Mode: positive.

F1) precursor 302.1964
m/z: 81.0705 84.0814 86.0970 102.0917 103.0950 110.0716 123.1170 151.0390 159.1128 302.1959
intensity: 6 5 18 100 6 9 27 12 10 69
assignment: [C6H9+] [C5H10N+] [C5H12N+] [C5H12NO+] - - [C9H15+] [C8H7O3+] - [C15H28NO5+ precursor]
Identity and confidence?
Tentative composition C15H28NO5+. Confidence 0.66. RT = 0.9 min.
Chance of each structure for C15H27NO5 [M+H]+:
CC1(C)CC(O)CC(C)(C)N1CCOC(=O)CCC(=O)O: 0.41
CC1(C)CC(OC(=O)CCC(=O)O)CC(C)(C)N1CCO: 0.08
not listed: 0.51

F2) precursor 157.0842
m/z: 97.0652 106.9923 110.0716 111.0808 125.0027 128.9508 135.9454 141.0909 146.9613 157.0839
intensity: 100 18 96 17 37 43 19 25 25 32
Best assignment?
Tentative composition C6H14NaO3+. This spectrum alone may not be enough to confirm it. RT = 0.8 min

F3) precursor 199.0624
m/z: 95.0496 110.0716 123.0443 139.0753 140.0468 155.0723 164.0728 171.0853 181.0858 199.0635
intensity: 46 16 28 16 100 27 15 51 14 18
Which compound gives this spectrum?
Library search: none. No formula scored well. Losses from the precursor: CO2 to 155.0723. Small ions: 123.0443 C7H7O2+, 95.0496 C6H7O+. RT = 1.0 min

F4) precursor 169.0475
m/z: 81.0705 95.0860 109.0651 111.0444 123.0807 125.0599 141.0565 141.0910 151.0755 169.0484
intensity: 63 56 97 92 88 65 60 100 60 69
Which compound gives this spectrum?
Tentative composition C6H10NaO4+. This spectrum alone may not be enough to confirm it. Some main peaks are unassigned, so the spectrum may be mixed. RT = 0.9 min

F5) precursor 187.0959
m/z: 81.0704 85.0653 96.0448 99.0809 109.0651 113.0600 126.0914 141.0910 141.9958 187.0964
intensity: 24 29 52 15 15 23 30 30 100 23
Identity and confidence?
C9H15O4+; most likely C9H14O4 as [M+H]+. No structure assigned. RT = 0.9 min

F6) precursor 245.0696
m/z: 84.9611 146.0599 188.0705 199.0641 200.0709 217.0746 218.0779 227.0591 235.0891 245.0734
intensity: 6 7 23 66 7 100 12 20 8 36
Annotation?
Likely metal adduct ion. Confidence 0.85. RT = 1.0 min

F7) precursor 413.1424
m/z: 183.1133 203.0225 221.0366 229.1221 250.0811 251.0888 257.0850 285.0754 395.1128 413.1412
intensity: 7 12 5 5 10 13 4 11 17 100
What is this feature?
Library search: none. No formula scored well. Losses from the precursor: C6H10O5 to 251.0888. RT = 0.9 min

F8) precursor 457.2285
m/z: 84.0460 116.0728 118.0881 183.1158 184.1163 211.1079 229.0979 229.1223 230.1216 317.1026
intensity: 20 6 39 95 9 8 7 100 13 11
assignment: - - - [C14H15+] - [C10H15N2O3+] [C13H13N2O2+] [C15H17O2+] - [C17H17O6+]
What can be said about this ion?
Tentative composition C20H33N4O8+. Class: Carboxylic acids and derivatives. Confidence 0.79. RT = 1.0 min.
Chance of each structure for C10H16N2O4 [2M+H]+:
Pyroglutamylvaline, CC(C)C(NC(=O)C1CCC(=O)N1)C(=O)O: 0.30
not listed: 0.70

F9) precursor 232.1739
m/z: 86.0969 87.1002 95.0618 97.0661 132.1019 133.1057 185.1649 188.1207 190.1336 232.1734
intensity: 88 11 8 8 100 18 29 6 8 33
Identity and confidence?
C11H23N2O3+; most likely C11H22N2O3 as [M+H]+. No structure assigned. Class: Carboxylic acids and derivatives. The selected precursor is its M+1 isotope peak. Confidence 0.93. RT = 1.1 min

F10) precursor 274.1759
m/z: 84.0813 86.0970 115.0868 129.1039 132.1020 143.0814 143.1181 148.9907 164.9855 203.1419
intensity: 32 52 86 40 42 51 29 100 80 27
assignment: [C5H10N+] [C5H12N+] [C5H11N2O+] - [C6H14NO2+] [C6H11N2O2+] [C7H15N2O+] - - [C12H17N3+•]
Which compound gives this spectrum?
C12H24N3O4+; most likely C12H23N3O4 as [M+H]+. No structure assigned. A better scan would help confirm this. Confidence 0.88. RT = 1.1 min

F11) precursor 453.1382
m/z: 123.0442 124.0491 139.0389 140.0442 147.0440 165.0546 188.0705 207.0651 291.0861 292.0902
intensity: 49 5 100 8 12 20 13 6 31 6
assignment: [C7H7O2+] - [C7H7O3+] - [C9H7O2+] [C9H9O3+] - [C11H11O4+] [C15H15O6+] -
Annotation?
[M+H]+ of C21H24O11; a weak lead is Catechin 7-O-glucopyranoside, OCC1OC(Oc2cc(O)c3c(c2)OC(c2ccc(O)c(O)c2)C(O)C3)C(O)C(O)C1O or something close to it. Class: Flavonoids. Confidence 0.50. RT = 1.0 min.
Chance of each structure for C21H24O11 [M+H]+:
Catechin 7-O-glucopyranoside, OCC1OC(Oc2cc(O)c3c(c2)OC(c2ccc(O)c(O)c2)C(O)C3)C(O)C(O)C1O: 0.50
Catechin-5-O-glucoside, OCC1OC(Oc2cc(O)cc3c2CC(O)C(c2ccc(O)c(O)c2)O3)C(O)C(O)C1O: 0.17
Catechin 4'-O-glucopyranoside, OCC1OC(Oc2ccc(C3Oc4cc(O)cc(O)c4CC3O)cc2O)C(O)C(O)C1O: 0.07
Catechin 3'-glucoside, OCC1OC(Oc2cc(C3Oc4cc(O)cc(O)c4CC3O)ccc2O)C(O)C(O)C1O: 0.05
not listed: 0.21

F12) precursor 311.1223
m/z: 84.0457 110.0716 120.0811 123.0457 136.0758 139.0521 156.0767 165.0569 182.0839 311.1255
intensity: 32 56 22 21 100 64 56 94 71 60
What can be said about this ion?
[M+H]+ of C14H18N2O6; a weak lead is Glutamyltyrosine, NC(CCC(=O)NC(Cc1ccc(O)cc1)C(=O)O)C(=O)O or something close to it. RT = 0.9 min

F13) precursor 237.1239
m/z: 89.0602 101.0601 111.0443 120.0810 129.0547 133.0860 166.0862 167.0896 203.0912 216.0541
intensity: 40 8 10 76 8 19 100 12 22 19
assignment: - [C5H9O2+] [C6H7O2+] [C8H10N+] [C6H9O3+] - [C9H12NO2+ (C3H5NO lost)] - - -
Best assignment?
Ion formula C12H17N2O3+; adduct and structure open. Class: Carboxylic acids and derivatives. A better scan would help confirm this. Confidence 0.95. RT = 1.1 min

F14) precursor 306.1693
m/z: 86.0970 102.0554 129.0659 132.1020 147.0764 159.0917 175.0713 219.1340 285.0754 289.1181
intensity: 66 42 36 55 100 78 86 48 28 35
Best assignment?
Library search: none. No formula scored well. Small ions: 159.0917 C10H11N2+, 129.0659 C5H9N2O2+, 102.0554 C4H8NO2+, 86.0970 C5H12N+. RT = 0.8 min

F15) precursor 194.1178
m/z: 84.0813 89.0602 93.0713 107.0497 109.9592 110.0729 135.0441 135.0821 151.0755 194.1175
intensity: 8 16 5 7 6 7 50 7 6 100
assignment: [C5H10N+] - - [C7H7O+ (C4H9NO lost)] - - [C8H7O2+ (C3H9N lost)] - [C9H11O2+ (C2H5N lost)] [C11H16NO2+ precursor]
Best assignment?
C11H16NO2+; most likely C11H15NO2 as [M+H]+. No structure assigned. Confidence 0.81. RT = 1.1 min

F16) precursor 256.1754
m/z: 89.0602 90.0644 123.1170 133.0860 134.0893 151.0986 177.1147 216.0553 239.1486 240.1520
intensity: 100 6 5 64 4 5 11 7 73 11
assignment: [C4H9O2+ (*CCOCCO)] - [C9H15+] [C6H13O3+ (*CCOCCOCCO)] - - - - [C10H23O6+ (NH3 lost)] -
Which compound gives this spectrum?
[M+NH4]+ of C10H22O6, probably pentaethylene glycol, OCCOCCOCCOCCOCCO. Class: Organooxygen compounds. Confidence 0.89. RT = 1.0 min.
Chance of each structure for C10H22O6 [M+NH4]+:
pentaethylene glycol, OCCOCCOCCOCCOCCO: 0.89
not listed: 0.11

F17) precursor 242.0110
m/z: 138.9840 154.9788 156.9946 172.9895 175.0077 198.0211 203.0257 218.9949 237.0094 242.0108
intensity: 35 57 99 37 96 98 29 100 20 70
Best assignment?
Likely iron adduct ion: FeC8H12NO4+. Confidence 0.91. RT = 0.9 min

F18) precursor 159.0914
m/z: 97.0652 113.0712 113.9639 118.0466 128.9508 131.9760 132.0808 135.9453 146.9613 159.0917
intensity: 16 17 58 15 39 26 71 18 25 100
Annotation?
C10H11N2+; most likely C10H10N2 as [M+H]+. No structure assigned. Some main peaks are unassigned, so the spectrum may be mixed. RT = 1.0 min

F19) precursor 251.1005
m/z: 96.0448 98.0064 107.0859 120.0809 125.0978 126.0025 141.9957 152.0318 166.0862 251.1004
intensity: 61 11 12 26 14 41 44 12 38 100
assignment: [C5H6NO+] - [C8H11+] [C8H10N+] - - - [C5H7NNaO3+ (C5H9NO lost)] [C9H12NO2+ (CH4NNaO2 lost)] [C10H16N2NaO4+ precursor]
Annotation?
[M+Na]+ of C10H16N2O4; a weak lead is Pyroglutamylvaline, CC(C)C(NC(=O)C1CCC(=O)N1)C(=O)O or something close to it. Class: Carboxylic acids and derivatives. This ion alone may not settle the call. Confidence 0.57. RT = 1.0 min

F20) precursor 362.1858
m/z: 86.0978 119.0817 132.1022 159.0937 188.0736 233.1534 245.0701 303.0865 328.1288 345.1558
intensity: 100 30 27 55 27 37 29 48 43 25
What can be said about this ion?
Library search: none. No formula scored well. Small ions: 132.1022 C6H14NO2+, 119.0817 C4H11N2O2+. RT = 1.0 min

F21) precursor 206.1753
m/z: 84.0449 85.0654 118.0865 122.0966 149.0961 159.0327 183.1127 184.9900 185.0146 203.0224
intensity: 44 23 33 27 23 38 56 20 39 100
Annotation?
Tentative composition C10H24NO3+. A better scan would help confirm this. Some main peaks are unassigned, so the spectrum may be mixed. RT = 0.9 min

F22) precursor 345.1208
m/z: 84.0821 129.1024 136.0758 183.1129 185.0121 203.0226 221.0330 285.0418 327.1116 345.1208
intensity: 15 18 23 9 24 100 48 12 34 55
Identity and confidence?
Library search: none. No formula scored well. Losses from the precursor: H2O to 327.1116. Small ions: 129.1024 C6H13N2O+. RT = 0.9 min

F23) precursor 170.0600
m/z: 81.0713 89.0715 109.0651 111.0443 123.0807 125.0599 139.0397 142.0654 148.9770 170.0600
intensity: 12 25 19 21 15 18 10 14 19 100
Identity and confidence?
Ion formula C11H8NO+; adduct and structure open. This ion alone may not settle the call. Some main peaks are unassigned, so the spectrum may be mixed. RT = 1.1 min

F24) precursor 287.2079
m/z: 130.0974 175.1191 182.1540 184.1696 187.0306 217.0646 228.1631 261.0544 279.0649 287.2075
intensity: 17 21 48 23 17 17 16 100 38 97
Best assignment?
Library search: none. No formula scored well. Small ions: 130.0974 C5H12N3O+. RT = 1.1 min

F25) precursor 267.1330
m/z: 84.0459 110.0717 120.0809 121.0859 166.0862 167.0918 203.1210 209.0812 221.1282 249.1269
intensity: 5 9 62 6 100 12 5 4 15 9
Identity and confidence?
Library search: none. Ranked ion formulas (unconfirmed): C13H19N2O4+ 0.62. If right, neutral C13H18N2O4, [M+H]+. Assuming C13H19N2O4+: peaks explained: 221.1282 C12H17N2O2+, 209.0812 C11H13O4+, 166.0862 C9H12NO2+, 120.0809 C8H10N+. Losses from the precursor: CH2O2 to 221.1282. RT = 1.1 min

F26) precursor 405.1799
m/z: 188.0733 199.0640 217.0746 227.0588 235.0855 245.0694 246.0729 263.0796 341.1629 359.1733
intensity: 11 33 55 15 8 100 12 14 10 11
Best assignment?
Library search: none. Ranked ion formulas (unconfirmed): C16H29N4O6S+ 0.21. Losses from the precursor: CH2O2 to 359.1733. RT = 1.0 min

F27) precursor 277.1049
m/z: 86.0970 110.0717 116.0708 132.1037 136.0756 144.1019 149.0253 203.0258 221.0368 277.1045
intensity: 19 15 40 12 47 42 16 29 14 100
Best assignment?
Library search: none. No formula scored well. Small ions: 116.0708 C5H10NO2+, 86.0970 C5H12N+. RT = 0.9 min

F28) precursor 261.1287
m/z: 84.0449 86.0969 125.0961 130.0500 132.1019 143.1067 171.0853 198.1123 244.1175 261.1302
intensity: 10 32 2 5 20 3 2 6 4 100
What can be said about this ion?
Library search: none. No formula scored well. Small ions: 130.0500 C5H8NO3+, 86.0969 C5H12N+, 84.0449 C4H6NO+. RT = 0.9 min

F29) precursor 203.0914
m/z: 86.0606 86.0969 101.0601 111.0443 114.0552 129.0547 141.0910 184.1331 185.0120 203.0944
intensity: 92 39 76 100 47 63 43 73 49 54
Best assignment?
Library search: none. No formula scored well. Small ions: 111.0443 C6H7O2+, 101.0601 C5H9O2+, 86.0606 C4H8NO+. RT = 0.9 min

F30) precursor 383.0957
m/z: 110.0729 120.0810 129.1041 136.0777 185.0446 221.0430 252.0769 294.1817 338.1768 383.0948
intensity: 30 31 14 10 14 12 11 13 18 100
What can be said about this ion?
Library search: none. No formula scored well. Losses from the precursor: C6H10O5 to 221.0430. Small ions: 120.0810 C8H10N+. RT = 0.9 min

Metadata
Source: Homo sapiens
Instrument: Q Exactive
Preparation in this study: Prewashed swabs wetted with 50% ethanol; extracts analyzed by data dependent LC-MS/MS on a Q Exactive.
Material: skin and surface swab
Extract: 50% ethanol swab
Dataset: Wide MS Course Group 1 Person 1.1 through 1.4
MassIVE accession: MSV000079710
